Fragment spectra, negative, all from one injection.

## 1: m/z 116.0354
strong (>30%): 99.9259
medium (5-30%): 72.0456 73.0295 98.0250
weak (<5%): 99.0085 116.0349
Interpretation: Ion formula C4H6NO3-; adduct and structure open. Much of the strong signal is not assigned to this ion. The spectrum may be mixed. Elutes at 404 s. CE 57.

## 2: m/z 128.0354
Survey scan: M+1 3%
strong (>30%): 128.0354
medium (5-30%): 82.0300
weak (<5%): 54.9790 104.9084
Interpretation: Ion formula C5H6NO3-; adduct and structure open. Elutes at 405 s. CE 57.

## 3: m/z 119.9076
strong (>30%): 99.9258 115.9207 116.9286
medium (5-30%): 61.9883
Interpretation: Reads as inorganic or metal-containing ion. Elutes at 406 s. CE 57.

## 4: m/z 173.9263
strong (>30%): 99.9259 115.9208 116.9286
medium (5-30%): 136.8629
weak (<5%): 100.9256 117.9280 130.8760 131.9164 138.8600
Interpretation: Reads as metal adduct ion. Elutes at 406 s. CE 57.

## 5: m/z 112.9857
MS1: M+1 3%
strong (>30%): 68.9958 [CF3- (loss of CO2)]
weak (<5%): 57.4718 69.5323 79.7969 86.5040 93.5759 97.9318 110.7790 112.9857 [precursor]
Interpretation: Likely Trifluoroacetic acid, O=C(O)C(F)(F)F (C2HF3O2, [M-H]-). Class: Carboxylic acids and derivatives. Elutes at 406 s. CE 57.
Possible structures for C2HF3O2 [M-H]- (probability): Trifluoroacetic acid, O=C(O)C(F)(F)F (82%); other (18%)

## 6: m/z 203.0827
strong (>30%): 99.9259 116.0506 [C8H6N- (loss of C3H5NO2)] 203.0827 [precursor]
medium (5-30%): 61.9192 72.0093 [C2H2NO2- (loss of C9H9N)] 74.0250 [C2H4NO2- glycinate] 115.9204 116.9287 142.0663 [C10H8N- (loss of CH3NO2)] 155.8676 159.0925 [C10H11N2- (loss of CO2)]
Interpretation: Likely Tryptophan, NC(Cc1c[nH]c2ccccc12)C(=O)O (C11H12N2O2, [M-H]-). Class: Indoles and derivatives. The spectrum may be mixed. Elutes at 407 s. CE 57.
Possible structures for C11H12N2O2 [M-H]- (probability): Tryptophan, NC(Cc1c[nH]c2ccccc12)C(=O)O (78%); other (22%)

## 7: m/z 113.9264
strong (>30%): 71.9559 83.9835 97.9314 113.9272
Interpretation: Reads as inorganic or metal-containing ion. A better scan would help confirm this. Elutes at 408 s. CE 57.

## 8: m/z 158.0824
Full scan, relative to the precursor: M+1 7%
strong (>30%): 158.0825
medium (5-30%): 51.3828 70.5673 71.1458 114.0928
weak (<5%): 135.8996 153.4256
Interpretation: Ion formula C7H12NO3-; adduct and structure open. A better scan would help confirm this. Elutes at 408 s. CE 57.

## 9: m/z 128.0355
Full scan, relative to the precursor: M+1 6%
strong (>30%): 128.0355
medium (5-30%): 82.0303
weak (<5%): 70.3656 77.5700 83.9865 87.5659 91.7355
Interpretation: Ion formula C5H6NO3-; adduct and structure open. A better scan would help confirm this. Elutes at 410 s. CE 57.

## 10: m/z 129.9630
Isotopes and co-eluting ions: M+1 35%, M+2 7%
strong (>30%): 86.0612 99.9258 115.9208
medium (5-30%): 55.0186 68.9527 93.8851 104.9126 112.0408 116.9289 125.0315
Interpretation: Reads as inorganic or metal-containing ion. Elutes at 410 s. CE 57.

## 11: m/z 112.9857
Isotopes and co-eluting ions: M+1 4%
strong (>30%): 68.9958 [CF3- (loss of CO2)]
medium (5-30%): 61.5525 75.0064 102.3607
Interpretation: Likely Trifluoroacetic acid, O=C(O)C(F)(F)F (C2HF3O2, [M-H]-). Class: Carboxylic acids and derivatives. A better scan would help confirm this. Elutes at 412 s. CE 57.
Possible structures for C2HF3O2 [M-H]- (probability): Trifluoroacetic acid, O=C(O)C(F)(F)F (76%); other (24%)

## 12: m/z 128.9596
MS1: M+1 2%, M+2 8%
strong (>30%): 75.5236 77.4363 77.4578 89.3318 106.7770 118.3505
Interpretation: Reads as inorganic or metal-containing ion. A better scan would help confirm this. Elutes at 412 s. CE 57.

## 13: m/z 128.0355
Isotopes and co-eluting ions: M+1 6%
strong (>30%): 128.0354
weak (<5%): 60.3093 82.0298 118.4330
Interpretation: Ion formula C5H6NO3-; adduct and structure open. A better scan would help confirm this. Elutes at 415 s. CE 57.

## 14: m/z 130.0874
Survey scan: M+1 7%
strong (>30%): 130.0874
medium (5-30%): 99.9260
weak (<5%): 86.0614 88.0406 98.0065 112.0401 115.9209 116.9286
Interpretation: Ion C6H12NO2-, likely [M-H]- of C6H13NO2; structure open. Elutes at 416 s. CE 57.

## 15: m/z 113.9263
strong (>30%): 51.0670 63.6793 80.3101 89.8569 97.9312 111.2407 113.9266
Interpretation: Reads as inorganic or metal-containing ion. A better scan would help confirm this. Elutes at 416 s. CE 57.

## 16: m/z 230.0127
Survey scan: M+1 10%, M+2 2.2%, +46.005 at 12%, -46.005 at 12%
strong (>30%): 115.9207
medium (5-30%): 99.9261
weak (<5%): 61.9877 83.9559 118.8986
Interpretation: Reads as inorganic or metal-containing ion. A better scan would help confirm this. Elutes at 416 s. CE 57.

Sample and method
Organism listed for the study: Eggerthella lenta
Mass spectrometer: Thermo Q Exactive HF hybrid Orbitrap
Run details: time point: TP4; time: 56; strain: c
Title: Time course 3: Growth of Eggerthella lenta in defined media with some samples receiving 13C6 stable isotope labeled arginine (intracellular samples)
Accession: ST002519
